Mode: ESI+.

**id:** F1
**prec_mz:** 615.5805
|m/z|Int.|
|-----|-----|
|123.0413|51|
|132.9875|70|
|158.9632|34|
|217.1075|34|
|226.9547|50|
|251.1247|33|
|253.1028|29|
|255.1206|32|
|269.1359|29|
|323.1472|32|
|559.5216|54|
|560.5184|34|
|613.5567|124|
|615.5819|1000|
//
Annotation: Ion formula C38H76N2NaO2+; adduct and structure open. Another ion of the same compound would help confirm this. Observed at 719 s.

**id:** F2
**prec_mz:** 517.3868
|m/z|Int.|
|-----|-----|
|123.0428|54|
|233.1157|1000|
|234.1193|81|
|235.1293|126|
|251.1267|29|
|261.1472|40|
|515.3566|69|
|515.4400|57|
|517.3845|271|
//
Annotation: Likely formula C30H54O5 ([M+Na]+, ion C30H54NaO5+). Observed at 615 s.
Peaks:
m/z 123.0428 C5H8NaO2+
m/z 233.1157 C12H18NaO3+
m/z 261.1472 C14H22NaO3+
m/z 517.3845 precursor

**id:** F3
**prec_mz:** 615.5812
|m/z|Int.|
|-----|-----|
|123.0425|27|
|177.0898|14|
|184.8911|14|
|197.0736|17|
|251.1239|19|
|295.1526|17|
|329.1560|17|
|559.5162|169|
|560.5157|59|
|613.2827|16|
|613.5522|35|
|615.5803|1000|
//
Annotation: Reads as inorganic or metal-containing ion. This scan alone may not settle the call. Observed at 722 s.

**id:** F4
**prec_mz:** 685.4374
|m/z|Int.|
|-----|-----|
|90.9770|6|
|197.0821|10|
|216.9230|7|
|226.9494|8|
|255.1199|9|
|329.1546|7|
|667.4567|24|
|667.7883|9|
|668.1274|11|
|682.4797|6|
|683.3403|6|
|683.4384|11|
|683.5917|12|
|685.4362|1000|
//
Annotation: Ion formula C42H63NaO4P+; adduct and structure open. Another ion of the same compound would help confirm this. Observed at 714 s.

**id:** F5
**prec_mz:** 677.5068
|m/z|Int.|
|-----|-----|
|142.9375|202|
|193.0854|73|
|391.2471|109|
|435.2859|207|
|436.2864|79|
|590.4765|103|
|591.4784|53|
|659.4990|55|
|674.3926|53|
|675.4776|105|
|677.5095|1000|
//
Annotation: [M+Na]+ of C37H70N2O7; a weak lead is CC(C)CCCCCCCCCCCC(=O)OC(CCCCCCCCCCCC(C)C)CC(=O)NCC(=O)NC(CO)C(=O)O or something close to it. Likely class: Carboxylic acids and derivatives. Observed at 653 s.
Peaks:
m/z 435.2859 C22H40N2NaO5+
m/z 591.4784 C35H63N2O5+ loss of C2H7NaO2
m/z 659.4990 C37H68N2NaO6+ loss of H2O
m/z 677.5095 precursor
Ranked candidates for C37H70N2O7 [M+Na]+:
CC(C)CCCCCCCCCCCC(=O)OC(CCCCCCCCCCCC(C)C)CC(=O)NCC(=O)NC(CO)C(=O)O (41%)
NAGlySer 15:0/17:0, CCCCCCCCCCCCCCC(=O)OC(CCCCCCCC)CCCCCCCC(=O)NCC(=O)NC(CO)C(=O)O (11%)
CCCC(C)CCCCCCCCCC(CC(=O)NCC(=O)NC(CO)C(=O)O)OC(=O)CCCCCCCCCCCC(C)C (6%)
something else (42%)

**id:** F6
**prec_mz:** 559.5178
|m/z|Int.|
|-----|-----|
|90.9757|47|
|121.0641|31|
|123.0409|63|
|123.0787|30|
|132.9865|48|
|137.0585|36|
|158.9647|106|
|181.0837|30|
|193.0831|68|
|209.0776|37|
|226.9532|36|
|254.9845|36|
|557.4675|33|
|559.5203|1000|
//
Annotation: Reads as inorganic or metal-containing ion. This scan alone may not settle the call. Observed at 757 s.

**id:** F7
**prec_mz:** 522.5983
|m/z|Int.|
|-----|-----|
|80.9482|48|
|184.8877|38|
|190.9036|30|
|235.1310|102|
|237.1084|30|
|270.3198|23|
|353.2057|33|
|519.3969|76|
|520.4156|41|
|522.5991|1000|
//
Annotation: Ion formula probably C36H76N+. Observed at 620 s.

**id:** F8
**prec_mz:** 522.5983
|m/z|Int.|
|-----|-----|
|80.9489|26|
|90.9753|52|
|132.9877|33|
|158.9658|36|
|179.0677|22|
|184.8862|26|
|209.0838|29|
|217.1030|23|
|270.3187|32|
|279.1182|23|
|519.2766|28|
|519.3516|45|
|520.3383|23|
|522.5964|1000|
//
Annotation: Ion formula probably C36H76N+. Observed at 783 s.

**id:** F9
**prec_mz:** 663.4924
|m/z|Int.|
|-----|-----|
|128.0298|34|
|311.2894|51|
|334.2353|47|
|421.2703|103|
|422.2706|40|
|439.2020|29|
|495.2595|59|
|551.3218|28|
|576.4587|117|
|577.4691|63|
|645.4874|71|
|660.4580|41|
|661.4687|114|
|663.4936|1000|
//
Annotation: Ion formula probably C36H68N2NaO7+. Observed at 640 s.
Peaks:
m/z 334.2353 C18H33NNaO3+
m/z 421.2703 C21H38N2NaO5+
m/z 576.4587 C33H63NNaO5+ loss of C3H5NO2
m/z 645.4874 C36H66N2NaO6+ loss of H2O
m/z 663.4936 precursor
Ranked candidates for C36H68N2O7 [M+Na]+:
CC(C)CCCCCCCCCCCC(=O)OC(CCCCCCCCCCC(C)C)CC(=O)NCC(=O)NC(CO)C(=O)O (44%)
something else (56%)

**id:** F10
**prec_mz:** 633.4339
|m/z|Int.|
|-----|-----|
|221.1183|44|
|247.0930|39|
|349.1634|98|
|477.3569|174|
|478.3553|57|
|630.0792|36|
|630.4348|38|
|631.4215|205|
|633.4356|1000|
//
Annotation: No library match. Candidate ion formulas, none certain: C35H62NaO8+ 0.12. Observed at 595 s.

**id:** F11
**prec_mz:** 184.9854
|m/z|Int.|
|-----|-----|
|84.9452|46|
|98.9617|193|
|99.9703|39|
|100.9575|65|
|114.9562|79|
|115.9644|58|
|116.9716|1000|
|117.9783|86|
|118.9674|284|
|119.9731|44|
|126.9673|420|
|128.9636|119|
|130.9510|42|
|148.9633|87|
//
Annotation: Reads as inorganic or metal-containing ion. Observed at 792 s.

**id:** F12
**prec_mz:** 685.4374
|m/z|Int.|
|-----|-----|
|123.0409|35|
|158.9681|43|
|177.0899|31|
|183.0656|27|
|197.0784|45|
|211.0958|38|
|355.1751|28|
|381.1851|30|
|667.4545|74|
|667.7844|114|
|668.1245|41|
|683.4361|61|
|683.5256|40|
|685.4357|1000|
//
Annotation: Ion formula C42H63NaO4P+; adduct and structure open. Another ion of the same compound would help confirm this. Observed at 712 s.

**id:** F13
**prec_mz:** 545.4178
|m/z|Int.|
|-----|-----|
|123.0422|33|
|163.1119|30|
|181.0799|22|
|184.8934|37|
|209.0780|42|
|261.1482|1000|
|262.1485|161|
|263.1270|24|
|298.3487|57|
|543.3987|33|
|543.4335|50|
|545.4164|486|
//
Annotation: Likely formula C32H58O5 ([M+Na]+, ion C32H58NaO5+). Observed at 623 s.
Peaks:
m/z 209.0780 C9H14NaO4+
m/z 545.4164 precursor
Ranked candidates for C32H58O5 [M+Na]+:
CCCCCCCCCCCCCCCCCC(=O)OC1CCC(C)C23OC(C)C(CC(O)C12C)C3O (in silico) (4%)
CCCCCCCCCCCCCCCCCC(=O)OC1CCC(O)C2CC(=O)OC(C)CCCCC12 (in silico) (3%)
CCCCCCCCCCCCCCCCCOC1OC2OC3(C)CCC4C(C)CCC(C1C)C24OO3 (in silico) (3%)
something else (90%)

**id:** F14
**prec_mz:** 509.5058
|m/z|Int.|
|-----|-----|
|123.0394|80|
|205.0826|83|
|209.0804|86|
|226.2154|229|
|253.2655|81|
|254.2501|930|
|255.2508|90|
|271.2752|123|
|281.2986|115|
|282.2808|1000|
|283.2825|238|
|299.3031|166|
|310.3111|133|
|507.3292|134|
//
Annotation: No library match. Candidate ion formulas, none certain: C32H65N2O2+ 0.22. Observed at 674 s.

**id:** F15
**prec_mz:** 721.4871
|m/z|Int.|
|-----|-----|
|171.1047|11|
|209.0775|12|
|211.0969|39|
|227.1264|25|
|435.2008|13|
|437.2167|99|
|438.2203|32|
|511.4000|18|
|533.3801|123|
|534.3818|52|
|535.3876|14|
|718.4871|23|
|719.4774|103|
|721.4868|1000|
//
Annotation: Ion formula probably C39H70NaO10+. Observed at 599 s.
Peaks:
m/z 209.0775 C9H14NaO4+
m/z 211.0969 C11H15O4+
m/z 227.1264 C10H20NaO4+
m/z 435.2008 C21H32NaO8+
m/z 437.2167 C21H34NaO8+
m/z 533.3801 C30H54NaO6+ loss of C9H16O4
m/z 721.4868 precursor

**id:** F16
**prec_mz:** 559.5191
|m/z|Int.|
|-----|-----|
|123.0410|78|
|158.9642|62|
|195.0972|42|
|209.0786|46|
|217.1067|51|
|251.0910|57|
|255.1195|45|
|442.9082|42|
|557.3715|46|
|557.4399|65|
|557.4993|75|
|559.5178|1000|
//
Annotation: Reads as inorganic or metal-containing ion. This scan alone may not settle the call. Observed at 752 s.

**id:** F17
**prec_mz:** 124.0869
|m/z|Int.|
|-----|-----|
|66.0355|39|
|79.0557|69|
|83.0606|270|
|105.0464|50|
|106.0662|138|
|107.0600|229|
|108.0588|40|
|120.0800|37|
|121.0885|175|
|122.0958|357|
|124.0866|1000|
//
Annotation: Ion formula C6H10N3+; adduct and structure open. Observed at 790 s.

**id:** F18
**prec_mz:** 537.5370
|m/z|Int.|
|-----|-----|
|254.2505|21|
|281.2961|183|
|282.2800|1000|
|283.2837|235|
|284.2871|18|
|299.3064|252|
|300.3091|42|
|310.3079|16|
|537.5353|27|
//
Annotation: [M+H]+ of C34H68N2O2; a weak lead is N-[2-(hexadecanoylamino)ethyl]hexadecanamide, CCCCCCCCCCCCCCCC(=O)NCCNC(=O)CCCCCCCCCCCCCCC or something close to it. Likely class: Fatty Acyls. Observed at 722 s.
Peaks:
m/z 281.2961 C18H37N2+
m/z 282.2800 C18H36NO+
m/z 299.3064 C18H39N2O+
m/z 537.5353 precursor
Ranked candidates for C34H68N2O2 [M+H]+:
N-[2-(hexadecanoylamino)ethyl]hexadecanamide, CCCCCCCCCCCCCCCC(=O)NCCNC(=O)CCCCCCCCCCCCCCC (68%)
something else (32%)

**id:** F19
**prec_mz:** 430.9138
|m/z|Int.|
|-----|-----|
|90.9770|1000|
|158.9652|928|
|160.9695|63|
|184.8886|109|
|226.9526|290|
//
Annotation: Reads as salt cluster ion (C6H6O12Na7+). Observed at 791 s.

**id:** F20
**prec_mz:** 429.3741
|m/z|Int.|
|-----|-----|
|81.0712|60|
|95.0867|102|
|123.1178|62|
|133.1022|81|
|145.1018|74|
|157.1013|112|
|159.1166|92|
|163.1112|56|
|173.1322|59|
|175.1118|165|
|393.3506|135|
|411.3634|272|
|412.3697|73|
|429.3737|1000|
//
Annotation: [M+H]+ of C29H48O2; a weak lead is CCC(CCC(C)C1CCC2C3C(=O)C=C4CC(O)CCC4(C)C3CCC12C)C(C)C or something close to it. Likely class: Steroids and steroid derivatives. Observed at 598 s.
Peaks:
m/z 81.0712 C6H9+
m/z 95.0867 C7H11+
m/z 123.1178 C9H15+
m/z 133.1022 C10H13+
m/z 145.1018 C11H13+
m/z 157.1013 C12H13+
m/z 159.1166 C12H15+
m/z 163.1112 C11H15O+
m/z 173.1322 C13H17+
m/z 175.1118 C12H15O+
m/z 393.3506 C29H45+ loss of 2 H2O
m/z 411.3634 C29H47O+ loss of H2O
m/z 429.3737 precursor
Ranked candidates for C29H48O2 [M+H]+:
CCC(CCC(C)C1CCC2C3C(=O)C=C4CC(O)CCC4(C)C3CCC12C)C(C)C (24%)
6alpha-hydroxystigmast-4-en-3-one, CCC(CCC(C)C1CCC2C3CC(O)C4=CC(=O)CCC4(C)C3CCC12C)C(C)C (10%)
CCC(CCC(C)C1CCC2C3C(C=O)=C4CC(O)CCC4(C)C3CCC12C)C(C)C (5%)
something else (61%)

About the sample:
Species: Homo sapiens
Mass spectrometer: maXis
Preparation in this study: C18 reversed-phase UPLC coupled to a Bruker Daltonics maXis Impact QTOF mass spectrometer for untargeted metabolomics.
Method: C18 RP-UPLC, Bruker maXis Impact
Data set: ONR Fecal match - ONR Plasma match
Keywords: human feces, human plasma
